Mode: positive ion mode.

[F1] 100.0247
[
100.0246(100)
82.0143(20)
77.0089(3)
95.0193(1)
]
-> Probably not a sample metabolite as such: magnesium adduct ion, MgC2H6NO2+. Retention time: 49 s.

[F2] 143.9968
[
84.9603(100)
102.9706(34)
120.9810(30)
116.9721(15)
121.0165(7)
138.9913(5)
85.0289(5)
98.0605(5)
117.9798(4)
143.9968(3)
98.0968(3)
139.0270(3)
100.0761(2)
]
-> Reads as inorganic or metal-containing ion. Retention time: 50 s.

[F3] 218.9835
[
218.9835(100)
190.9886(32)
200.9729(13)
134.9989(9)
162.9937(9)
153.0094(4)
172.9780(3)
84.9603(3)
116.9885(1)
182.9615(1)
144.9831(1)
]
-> Probably not a sample metabolite as such: calcium adduct ion, CaC8H5NO4+. A better scan would help confirm this. Retention time: 51 s.

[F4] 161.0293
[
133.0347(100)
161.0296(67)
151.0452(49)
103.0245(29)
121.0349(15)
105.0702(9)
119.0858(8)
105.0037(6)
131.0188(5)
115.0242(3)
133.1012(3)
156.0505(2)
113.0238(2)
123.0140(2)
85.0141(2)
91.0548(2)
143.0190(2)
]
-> Probably not a sample metabolite as such: magnesium adduct ion, MgC4H9O5+. A better scan would help confirm this. Retention time: 52 s.

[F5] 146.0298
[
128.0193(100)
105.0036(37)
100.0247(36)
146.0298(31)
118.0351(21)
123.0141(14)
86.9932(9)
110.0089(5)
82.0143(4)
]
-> Probably not a sample metabolite as such: magnesium adduct ion, MgC3H8NO4+. Retention time: 52 s.

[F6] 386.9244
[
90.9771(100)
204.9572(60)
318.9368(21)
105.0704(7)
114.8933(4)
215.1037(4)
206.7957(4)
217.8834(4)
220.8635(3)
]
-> Reads as inorganic or metal-containing ion. Retention time: 54 s.

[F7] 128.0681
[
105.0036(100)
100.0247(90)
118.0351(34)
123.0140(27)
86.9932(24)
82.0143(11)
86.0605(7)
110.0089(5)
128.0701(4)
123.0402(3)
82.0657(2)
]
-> Probably not a sample metabolite as such: magnesium adduct ion, MgC5H12O2+. Retention time: 55 s.

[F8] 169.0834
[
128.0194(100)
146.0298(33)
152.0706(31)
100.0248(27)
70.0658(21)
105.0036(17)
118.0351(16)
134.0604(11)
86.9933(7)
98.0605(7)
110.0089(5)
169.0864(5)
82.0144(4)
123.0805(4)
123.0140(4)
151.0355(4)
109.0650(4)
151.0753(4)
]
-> Tentative composition C5H9N6O+. This ion alone may not settle the call. Some main peaks are unassigned, so the spectrum may be mixed. Retention time: 55 s.

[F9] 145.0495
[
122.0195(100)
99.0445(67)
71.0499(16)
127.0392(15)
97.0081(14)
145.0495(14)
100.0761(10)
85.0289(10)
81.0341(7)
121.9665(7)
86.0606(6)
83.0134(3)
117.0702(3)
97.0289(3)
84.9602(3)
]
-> Ion formula C6H9O4+; adduct and structure open. Some main peaks are unassigned, so the spectrum may be mixed. Retention time: 58 s.

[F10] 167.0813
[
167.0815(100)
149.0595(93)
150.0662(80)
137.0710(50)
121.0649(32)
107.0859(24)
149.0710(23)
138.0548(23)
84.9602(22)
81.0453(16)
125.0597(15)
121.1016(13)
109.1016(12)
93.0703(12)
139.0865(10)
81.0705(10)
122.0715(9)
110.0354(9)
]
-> Tentative composition C8H11N2O2+. Retention time: 61 s.

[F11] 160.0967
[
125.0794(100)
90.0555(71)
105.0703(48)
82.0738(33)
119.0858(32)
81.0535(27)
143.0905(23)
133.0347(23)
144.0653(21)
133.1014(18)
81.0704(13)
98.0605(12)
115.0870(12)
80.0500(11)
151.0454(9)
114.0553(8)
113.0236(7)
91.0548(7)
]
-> Likely formula C7H13NO3 ([M+H]+, ion C7H14NO3+). Some main peaks are unassigned, so the spectrum may be mixed. Retention time: 62 s.

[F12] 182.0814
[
182.0806(100) precursor
96.0449(63) C5H6NO+ (C4H6O2 lost)
164.0816(31)
164.0697(21)
108.0447(20) C6H6NO+ (C3H6O2 lost)
81.0453(20)
122.0603(14) C7H8NO+ (C2H4O2 lost)
136.0753(12) C8H10NO+ (CH2O2 lost)
109.0401(9)
119.0605(8)
124.0510(7)
154.0863(6) C8H12NO2+ (CO lost)
87.0446(5) C4H7O2+ (C5H5NO lost)
95.0610(5)
94.0656(4) C6H8N+ (C3H4O3 lost)
152.0815(4)
163.9397(4)
136.0864(3)
]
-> Likely formula C9H11NO3 ([M+H]+, ion C9H12NO3+). Retention time: 63 s.

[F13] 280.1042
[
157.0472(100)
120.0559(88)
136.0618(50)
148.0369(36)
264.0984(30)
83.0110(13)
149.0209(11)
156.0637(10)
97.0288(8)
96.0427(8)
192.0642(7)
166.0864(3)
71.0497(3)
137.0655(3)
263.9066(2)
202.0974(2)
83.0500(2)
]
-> Ion formula C11H14N5O4+; adduct and structure open. This ion alone may not settle the call. Retention time: 64 s.

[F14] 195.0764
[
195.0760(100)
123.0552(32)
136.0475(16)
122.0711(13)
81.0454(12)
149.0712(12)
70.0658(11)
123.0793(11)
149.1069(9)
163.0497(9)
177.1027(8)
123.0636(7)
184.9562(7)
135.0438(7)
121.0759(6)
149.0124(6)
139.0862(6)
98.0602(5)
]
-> Likely formula C9H10N2O3 ([M+H]+, ion C9H11N2O3+). Retention time: 65 s.

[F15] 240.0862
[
240.0863(100) precursor
96.0448(79) C5H6NO+
97.0288(11) C5H5O2+
126.0551(5) C6H8NO2+
108.0447(3) C6H6NO+
71.0498(3)
136.0619(2)
127.0392(2)
81.0340(2)
]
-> Likely formula C11H13NO5 ([M+H]+, ion C11H14NO5+). Retention time: 67 s.

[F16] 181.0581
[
181.0583(100) precursor
97.0764(18) C5H9N2+ (CHNaO3 lost)
119.0581(17) C5H8N2Na+ (CH2O3 lost)
95.0608(4) C5H7N2+ (CH3NaO3 lost)
153.1133(2)
136.0870(2)
137.0688(1) C5H10N2NaO+ (CO2 lost)
163.0485(1) C6H8N2NaO2+ (H2O lost)
85.0287(1) C4H5O2+ (C2H5N2NaO lost)
122.0213(1) C4H5NNaO2+ (C2H5NO lost)
87.0446(1)
163.0867(1)
82.0270(1)
140.0681(1)
]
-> Likely 5-hydroxyectoine, CC1=NC(C(=O)O)C(O)CN1 (C6H10N2O3, [M+Na]+). This ion alone may not settle the call. Retention time: 67 s.

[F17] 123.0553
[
123.0553(100) precursor
80.0499(18) C5H6N+ (HNCO lost)
96.0447(6) C5H6NO+ (HCN lost)
106.0290(2) C6H4NO+ (NH3 lost)
78.0343(1) C5H4N+ (CH3NO lost)
]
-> Likely Nicotinamide, NC(=O)c1cccnc1 (C6H6N2O, [M+H]+). Likely class: Pyridines and derivatives. Retention time: 74 s.
Chance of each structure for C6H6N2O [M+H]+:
89% Nicotinamide, NC(=O)c1cccnc1
11% something else

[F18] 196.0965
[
180.1019(100)
162.0912(90)
166.0860(49) C9H12NO2+ (CH2O lost)
134.0600(38) C8H8NO+ (C2H6O2 lost)
136.0756(37) C8H10NO+ (C2H4O2 lost)
170.0711(33)
81.0340(28) C5H5O+
121.0649(28) C8H9O+ (C2H5NO2 lost)
180.0657(22) C9H10NO3+ (CH4 lost)
138.0549(22) C7H8NO2+ (C3H6O lost)
72.0814(21) C4H10N+
152.0705(20) C8H10NO2+ (C2H4O lost)
180.1202(19)
153.0743(18)
137.0835(16) C8H11NO+•
70.0657(15) C4H8N+
110.0602(15) C6H8NO+ (C4H6O2 lost)
85.0765(15)
]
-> Ion formula C10H14NO3+; adduct and structure open. Retention time: 75 s.

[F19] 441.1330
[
232.0613(100)
234.0565(78)
210.0793(19) C7H16NO4S+
233.0644(14)
234.0979(10)
282.0088(9) C6H13NNaO6S2+
144.9931(8) C3H6NaO3S+
136.0618(8)
323.0121(7)
100.0761(6) C5H10NO+
146.9881(5)
118.0864(4) C5H12NO2+
311.1162(4)
234.1321(3)
234.1598(3)
]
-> Tentative composition C14H30N2NaO8S2+. Retention time: 75 s.

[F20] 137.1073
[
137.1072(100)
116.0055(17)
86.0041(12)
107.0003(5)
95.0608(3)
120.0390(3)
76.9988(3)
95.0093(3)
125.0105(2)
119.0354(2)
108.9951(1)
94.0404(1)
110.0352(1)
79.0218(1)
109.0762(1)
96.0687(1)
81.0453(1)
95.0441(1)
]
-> Likely formula C8H12N2 ([M+H]+, ion C8H13N2+). Retention time: 77 s.

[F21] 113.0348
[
113.0347(100) precursor
70.0293(34) C3H4NO+ (HNCO lost)
96.0084(26) C4H2NO2+ (NH3 lost)
95.0244(4) C4H3N2O+ (H2O lost)
]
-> Likely Uracil, O=c1cc[nH]c(=O)[nH]1 (C4H4N2O2, [M+H]+). Likely class: Diazines. Retention time: 78 s.
Chance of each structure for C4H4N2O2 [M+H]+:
80% Uracil, O=c1cc[nH]c(=O)[nH]1
20% something else

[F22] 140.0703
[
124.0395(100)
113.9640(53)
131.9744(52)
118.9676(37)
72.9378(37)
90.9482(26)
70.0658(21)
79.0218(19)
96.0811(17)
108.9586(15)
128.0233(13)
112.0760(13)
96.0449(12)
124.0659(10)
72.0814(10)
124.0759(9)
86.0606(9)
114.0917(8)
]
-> Tentative composition C7H10NO2+. Some main peaks are unassigned, so the spectrum may be mixed. Retention time: 83 s.

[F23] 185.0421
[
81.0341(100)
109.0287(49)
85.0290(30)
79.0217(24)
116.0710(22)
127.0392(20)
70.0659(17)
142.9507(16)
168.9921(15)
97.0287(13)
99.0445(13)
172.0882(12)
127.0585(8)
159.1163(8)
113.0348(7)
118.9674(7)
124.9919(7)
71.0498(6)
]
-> Small ions: 113.0348 C4H5N2O2+, 99.0445 C5H7O2+, 85.0290 C4H5O2+, 71.0498 C4H7O+. Formula: undetermined. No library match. Retention time: 83 s.

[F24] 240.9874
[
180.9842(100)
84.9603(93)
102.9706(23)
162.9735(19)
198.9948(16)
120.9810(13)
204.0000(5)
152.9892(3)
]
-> Reads as inorganic or metal-containing ion. Retention time: 84 s.

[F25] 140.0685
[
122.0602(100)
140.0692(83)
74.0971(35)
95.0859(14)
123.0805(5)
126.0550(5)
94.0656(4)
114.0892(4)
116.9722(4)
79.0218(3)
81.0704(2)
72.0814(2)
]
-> Formula: undetermined. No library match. Retention time: 84 s.

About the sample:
Acquired on: Q Exactive
Study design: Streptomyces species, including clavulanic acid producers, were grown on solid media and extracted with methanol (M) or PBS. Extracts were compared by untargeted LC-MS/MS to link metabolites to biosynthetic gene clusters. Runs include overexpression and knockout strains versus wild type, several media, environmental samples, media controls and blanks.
Run details: run type: medium control; medium: YMS; extract: methanol
Data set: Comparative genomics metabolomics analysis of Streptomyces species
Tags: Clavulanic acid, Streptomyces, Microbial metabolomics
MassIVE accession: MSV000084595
